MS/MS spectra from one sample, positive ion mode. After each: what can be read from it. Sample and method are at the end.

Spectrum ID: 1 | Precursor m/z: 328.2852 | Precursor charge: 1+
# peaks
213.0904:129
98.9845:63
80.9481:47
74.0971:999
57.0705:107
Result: Likely formula C19H37NO3 ([M+H]+, ion C19H38NO3+). tR 257 s.
Annotated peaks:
- 57.0705: C4H9+
- 74.0971: C4H12N+

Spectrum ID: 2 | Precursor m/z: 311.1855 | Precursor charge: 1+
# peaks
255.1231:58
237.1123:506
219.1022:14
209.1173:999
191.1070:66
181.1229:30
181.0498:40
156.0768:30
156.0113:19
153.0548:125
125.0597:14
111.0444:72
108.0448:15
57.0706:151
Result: Likely formula C17H26O5 ([M+H]+, ion C17H27O5+). tR 258 s.
Annotated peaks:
- 57.0706: C4H9+
- 111.0444: C6H7O2+
- 153.0548: C8H9O3+ (loss of C9H18O2)
- 191.1070: C12H15O2+ (loss of C5H12O3)
- 209.1173: C12H17O3+ (loss of C5H10O2)
- 237.1123: C13H17O4+ (loss of C4H10O)
- 255.1231: C13H19O5+ (loss of C4H8)

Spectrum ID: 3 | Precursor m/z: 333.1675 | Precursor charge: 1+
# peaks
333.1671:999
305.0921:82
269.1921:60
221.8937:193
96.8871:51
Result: Composition C17H26NaO5+; not identified further. This ion alone may not settle the call. tR 258 s.

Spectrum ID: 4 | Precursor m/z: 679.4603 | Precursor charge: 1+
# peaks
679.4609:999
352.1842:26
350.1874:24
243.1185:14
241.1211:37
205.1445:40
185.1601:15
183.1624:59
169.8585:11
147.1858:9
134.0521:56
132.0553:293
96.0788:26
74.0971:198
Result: Likely PPG (11), CC(O)COC(C)COC(C)COC(C)COC(C)COC(C)COC(C)COC(C)COC(C)COC(C)COC(C)CO (C33H68O12, [M+Na]+). This ion alone may not settle the call. tR 266 s.
Annotated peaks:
- 205.1445: C10H21O4+ (*COC(C)COC(C)COC(C)CO)
- 679.4609: C33H68NaO12+ precursor

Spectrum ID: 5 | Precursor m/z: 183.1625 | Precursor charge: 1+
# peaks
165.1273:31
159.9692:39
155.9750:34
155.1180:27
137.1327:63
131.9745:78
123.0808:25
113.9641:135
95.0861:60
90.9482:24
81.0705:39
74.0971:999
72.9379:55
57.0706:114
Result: Fragments with one fitting formula: 137.1327 C10H17+. tR 267 s.

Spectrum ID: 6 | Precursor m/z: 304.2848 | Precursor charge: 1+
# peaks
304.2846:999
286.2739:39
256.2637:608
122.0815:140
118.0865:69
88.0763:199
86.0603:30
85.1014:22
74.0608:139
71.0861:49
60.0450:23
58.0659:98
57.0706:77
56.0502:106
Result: [M+H]+ of C17H37NO3; a weak lead is N,N-bis(2-hydroxyethyl)tridecan-1-amine oxide, CCCCCCCCCCCCC[N+]([O-])(CCO)CCO or something close to it. tR 270 s.
Chance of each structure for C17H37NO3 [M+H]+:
- N,N-bis(2-hydroxyethyl)tridecan-1-amine oxide, CCCCCCCCCCCCC[N+]([O-])(CCO)CCO 56%
- none of these 44%
Annotated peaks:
- 56.0502: C3H6N+
- 57.0706: C4H9+
- 58.0659: C3H8N+
- 71.0861: C5H11+
- 74.0608: C3H8NO+
- 86.0603: C4H8NO+
- 88.0763: C4H10NO+
- 118.0865: C5H12NO2+ (loss of C12H26O)
- 122.0815: C4H12NO3+ (loss of C13H26)
- 256.2637: C16H34NO+ (loss of CH4O2)
- 286.2739: C17H36NO2+ (loss of H2O)
- 304.2846: C17H38NO3+ precursor

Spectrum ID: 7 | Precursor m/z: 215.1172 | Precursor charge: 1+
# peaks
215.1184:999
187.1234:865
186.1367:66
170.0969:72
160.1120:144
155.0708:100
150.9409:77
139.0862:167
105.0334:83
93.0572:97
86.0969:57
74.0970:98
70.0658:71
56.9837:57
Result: Likely formula C13H14N2O ([M+H]+, ion C13H15N2O+). tR 270 s.
Annotated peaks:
- 70.0658: C4H8N+ (loss of C9H7NO)
- 93.0572: C6H7N+•
- 105.0334: C7H5O+ (loss of C6H10N2)
- 139.0862: C7H11N2O+ (loss of C6H4)
- 160.1120: C11H14N+ (loss of C2HNO)
- 170.0969: C12H12N+ (loss of CH3NO)
- 187.1234: C12H15N2+ (loss of CO)
- 215.1184: C13H15N2O+ precursor

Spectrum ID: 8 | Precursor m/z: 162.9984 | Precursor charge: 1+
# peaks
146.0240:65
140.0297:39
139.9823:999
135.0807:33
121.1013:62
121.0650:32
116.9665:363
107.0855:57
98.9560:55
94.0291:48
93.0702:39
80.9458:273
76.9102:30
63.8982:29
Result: Likely inorganic or metal-containing ion. tR 272 s.

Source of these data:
Source: Bacillus subtilis
Study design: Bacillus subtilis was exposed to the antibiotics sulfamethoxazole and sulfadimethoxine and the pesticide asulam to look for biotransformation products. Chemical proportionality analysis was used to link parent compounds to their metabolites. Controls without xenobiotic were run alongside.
Treatment: sulfadimethoxine
Project: ChemProp2-Xenobiotic Metabolism
Accession: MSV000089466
